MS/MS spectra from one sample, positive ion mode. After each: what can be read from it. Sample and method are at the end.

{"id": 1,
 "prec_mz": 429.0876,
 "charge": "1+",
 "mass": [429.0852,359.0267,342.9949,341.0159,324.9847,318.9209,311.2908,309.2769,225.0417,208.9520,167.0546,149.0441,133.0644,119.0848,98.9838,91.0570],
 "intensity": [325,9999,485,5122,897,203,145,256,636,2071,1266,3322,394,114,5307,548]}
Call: Likely siloxane background ion. Estimated probability 0.95. RT = 3.6 min

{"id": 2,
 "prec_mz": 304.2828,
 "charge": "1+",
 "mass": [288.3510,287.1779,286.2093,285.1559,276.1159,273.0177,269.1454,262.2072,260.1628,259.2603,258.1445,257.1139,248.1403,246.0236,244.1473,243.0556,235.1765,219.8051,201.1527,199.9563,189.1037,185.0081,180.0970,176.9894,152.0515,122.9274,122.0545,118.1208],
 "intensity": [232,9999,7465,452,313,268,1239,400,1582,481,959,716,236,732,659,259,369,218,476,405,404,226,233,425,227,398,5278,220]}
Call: Composition C17H38NO3+; not identified further. A better scan would help confirm this. Some main peaks are unassigned, so the spectrum may be mixed. RT = 2.9 min

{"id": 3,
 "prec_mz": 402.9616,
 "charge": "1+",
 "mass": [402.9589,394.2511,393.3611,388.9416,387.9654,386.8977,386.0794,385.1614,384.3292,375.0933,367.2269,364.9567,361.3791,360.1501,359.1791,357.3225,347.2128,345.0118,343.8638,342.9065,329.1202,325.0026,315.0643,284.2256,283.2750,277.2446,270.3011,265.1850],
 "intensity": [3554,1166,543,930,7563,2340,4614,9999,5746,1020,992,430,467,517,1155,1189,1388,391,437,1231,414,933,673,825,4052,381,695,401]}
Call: Likely inorganic or metal-containing ion. A better scan would help confirm this. Estimated probability 0.73. RT = 3.1 min

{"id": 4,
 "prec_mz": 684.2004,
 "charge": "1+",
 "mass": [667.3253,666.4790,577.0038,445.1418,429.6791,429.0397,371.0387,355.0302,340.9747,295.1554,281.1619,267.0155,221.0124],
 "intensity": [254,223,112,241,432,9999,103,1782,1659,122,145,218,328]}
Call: Likely siloxane background ion. A better scan would help confirm this. Estimated probability 0.93. RT = 3.8 min

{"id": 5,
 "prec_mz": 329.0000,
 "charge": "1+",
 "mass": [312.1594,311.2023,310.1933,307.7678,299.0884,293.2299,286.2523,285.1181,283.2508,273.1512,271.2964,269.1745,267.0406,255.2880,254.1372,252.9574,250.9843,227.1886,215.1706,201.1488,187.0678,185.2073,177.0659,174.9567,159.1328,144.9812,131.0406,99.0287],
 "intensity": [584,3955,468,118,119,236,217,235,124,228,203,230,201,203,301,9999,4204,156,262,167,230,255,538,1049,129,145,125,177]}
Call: Likely inorganic or metal-containing ion. A better scan would help confirm this. Estimated probability 0.78. RT = 2.7 min

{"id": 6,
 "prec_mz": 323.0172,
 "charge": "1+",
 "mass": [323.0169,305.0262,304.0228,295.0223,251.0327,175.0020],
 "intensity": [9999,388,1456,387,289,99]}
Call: Best ion formula, uncertain: C9H13N2O7P2+. A better scan would help confirm this. RT = 2.6 min

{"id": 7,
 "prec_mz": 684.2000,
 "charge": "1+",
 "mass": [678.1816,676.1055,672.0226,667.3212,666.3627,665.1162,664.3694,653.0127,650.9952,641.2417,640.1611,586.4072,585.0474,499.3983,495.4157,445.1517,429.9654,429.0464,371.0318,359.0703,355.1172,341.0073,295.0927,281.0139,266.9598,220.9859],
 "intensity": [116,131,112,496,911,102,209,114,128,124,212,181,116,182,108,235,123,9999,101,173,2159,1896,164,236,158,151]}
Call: Likely siloxane background ion. A better scan would help confirm this. Estimated probability 0.93. RT = 2.6 min

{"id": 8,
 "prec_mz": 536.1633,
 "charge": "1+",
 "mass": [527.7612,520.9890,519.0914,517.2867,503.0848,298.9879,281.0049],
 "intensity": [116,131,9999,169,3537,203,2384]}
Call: Likely siloxane background ion. A better scan would help confirm this. Estimated probability 0.93. RT = 2.3 min

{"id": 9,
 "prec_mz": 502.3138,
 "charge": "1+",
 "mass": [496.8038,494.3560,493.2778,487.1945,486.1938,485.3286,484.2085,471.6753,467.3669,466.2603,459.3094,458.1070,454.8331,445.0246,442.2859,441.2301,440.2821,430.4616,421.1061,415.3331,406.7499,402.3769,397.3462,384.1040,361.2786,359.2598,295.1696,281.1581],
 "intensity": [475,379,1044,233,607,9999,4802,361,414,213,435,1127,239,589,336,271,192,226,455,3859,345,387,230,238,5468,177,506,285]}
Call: Best ion formula, uncertain: C29H44NO6+. A better scan would help confirm this. Some main peaks are unassigned, so the spectrum may be mixed. RT = 2.5 min

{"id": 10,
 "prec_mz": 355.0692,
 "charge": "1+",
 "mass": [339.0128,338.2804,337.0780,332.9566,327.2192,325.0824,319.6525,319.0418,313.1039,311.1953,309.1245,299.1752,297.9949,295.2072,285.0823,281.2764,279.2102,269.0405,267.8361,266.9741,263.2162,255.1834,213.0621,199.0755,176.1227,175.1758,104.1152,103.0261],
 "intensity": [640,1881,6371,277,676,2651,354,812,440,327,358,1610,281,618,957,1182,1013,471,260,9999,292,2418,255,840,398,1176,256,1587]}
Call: Likely siloxane background ion. A better scan would help confirm this. Estimated probability 0.93. RT = 3.3 min

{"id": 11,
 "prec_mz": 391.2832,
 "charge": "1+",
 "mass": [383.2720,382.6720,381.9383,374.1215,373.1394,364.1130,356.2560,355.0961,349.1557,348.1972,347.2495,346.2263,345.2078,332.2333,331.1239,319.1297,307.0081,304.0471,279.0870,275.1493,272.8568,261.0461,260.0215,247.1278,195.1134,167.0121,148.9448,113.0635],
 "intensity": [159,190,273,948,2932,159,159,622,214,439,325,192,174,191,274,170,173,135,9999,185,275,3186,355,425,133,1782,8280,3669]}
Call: Best ion formula, uncertain: C24H39O4+. A better scan would help confirm this. Some main peaks are unassigned, so the spectrum may be mixed. RT = 3.2 min

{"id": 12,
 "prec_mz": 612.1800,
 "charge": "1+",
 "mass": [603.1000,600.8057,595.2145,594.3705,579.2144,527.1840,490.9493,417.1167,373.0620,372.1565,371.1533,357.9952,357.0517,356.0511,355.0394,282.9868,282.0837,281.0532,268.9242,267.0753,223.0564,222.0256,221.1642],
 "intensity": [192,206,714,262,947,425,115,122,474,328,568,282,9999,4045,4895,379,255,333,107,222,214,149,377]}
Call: Likely siloxane background ion. A better scan would help confirm this. Estimated probability 0.93. RT = 3.7 min

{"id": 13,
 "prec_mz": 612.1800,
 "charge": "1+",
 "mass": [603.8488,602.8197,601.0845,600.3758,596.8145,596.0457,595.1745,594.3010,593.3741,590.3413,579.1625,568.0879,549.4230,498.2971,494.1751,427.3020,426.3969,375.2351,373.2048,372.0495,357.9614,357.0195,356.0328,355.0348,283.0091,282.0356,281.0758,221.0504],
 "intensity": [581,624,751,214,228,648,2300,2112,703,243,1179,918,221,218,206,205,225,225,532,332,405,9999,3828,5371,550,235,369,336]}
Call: Likely siloxane background ion. A better scan would help confirm this. Estimated probability 0.88. RT = 2.6 min

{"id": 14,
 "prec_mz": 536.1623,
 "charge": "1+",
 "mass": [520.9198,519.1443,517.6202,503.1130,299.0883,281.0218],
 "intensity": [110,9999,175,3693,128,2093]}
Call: Likely siloxane background ion. A better scan would help confirm this. Estimated probability 0.93. RT = 3.4 min

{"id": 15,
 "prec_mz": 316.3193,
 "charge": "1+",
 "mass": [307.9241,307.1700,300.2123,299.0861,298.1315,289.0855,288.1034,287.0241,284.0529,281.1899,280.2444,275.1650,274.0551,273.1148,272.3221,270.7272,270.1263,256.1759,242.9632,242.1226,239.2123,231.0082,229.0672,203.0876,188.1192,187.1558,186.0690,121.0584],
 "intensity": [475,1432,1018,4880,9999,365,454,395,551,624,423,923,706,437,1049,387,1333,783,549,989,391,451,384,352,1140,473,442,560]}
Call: Best ion formula, uncertain: C19H42NO2+. Some main peaks are unassigned, so the spectrum may be mixed. RT = 3.1 min

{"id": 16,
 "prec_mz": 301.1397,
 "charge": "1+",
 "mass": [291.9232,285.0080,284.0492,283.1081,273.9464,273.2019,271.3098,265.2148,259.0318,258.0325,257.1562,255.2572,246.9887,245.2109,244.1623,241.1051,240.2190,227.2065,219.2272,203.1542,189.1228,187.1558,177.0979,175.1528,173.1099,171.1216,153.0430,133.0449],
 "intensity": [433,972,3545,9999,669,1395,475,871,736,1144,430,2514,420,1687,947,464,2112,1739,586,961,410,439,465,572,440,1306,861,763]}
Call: Best ion formula, uncertain: C16H22NaO4+. A better scan would help confirm this. Some main peaks are unassigned, so the spectrum may be mixed. RT = 2.4 min

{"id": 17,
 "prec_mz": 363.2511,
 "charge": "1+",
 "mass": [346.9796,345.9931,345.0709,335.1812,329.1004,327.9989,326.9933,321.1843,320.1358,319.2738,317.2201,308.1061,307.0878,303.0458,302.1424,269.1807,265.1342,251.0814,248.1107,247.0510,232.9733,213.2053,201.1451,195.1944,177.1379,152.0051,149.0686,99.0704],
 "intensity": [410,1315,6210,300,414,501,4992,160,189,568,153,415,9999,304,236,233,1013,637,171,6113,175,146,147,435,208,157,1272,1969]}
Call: Best ion formula, uncertain: C22H35O4+. A better scan would help confirm this. Some main peaks are unassigned, so the spectrum may be mixed. RT = 2.6 min

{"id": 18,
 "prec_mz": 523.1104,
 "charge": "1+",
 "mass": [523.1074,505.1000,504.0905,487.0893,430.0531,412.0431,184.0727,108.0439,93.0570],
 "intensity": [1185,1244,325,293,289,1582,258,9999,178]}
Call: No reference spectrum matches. Formula candidates: C29H19N2O8+, score 0.63; C21H23N4O10S+, score 0.34. If right, neutral C29H18N2O8, [M+H]+. If C29H19N2O8+: fragments: 505.1000 C29H17N2O7+, 108.0439 C6H6NO+. Losses from the precursor: H2O to 505.1000. RT = 2.8 min

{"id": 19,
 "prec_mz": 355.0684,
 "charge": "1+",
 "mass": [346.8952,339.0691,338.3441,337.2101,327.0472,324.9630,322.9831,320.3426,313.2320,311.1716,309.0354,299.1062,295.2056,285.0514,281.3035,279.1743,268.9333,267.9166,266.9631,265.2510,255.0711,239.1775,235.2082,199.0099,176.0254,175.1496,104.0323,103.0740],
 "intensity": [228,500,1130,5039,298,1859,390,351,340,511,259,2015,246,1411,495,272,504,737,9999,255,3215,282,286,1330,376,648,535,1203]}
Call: Likely siloxane background ion. A better scan would help confirm this. Estimated probability 0.93. RT = 2.2 min

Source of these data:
Organism: Homo sapiens
Acquired on: LTQ Orbitrap Velos
Preparation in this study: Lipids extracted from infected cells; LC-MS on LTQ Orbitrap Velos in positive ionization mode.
Material: cells
Strain: 2B4
Time: 36 h post-infection
Dose: MOI 5
Treatment: icSARS-CoV delta ORF6 mutant infection
Method: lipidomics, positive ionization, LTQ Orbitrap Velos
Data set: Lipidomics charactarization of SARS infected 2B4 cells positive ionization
Keywords: proteomics
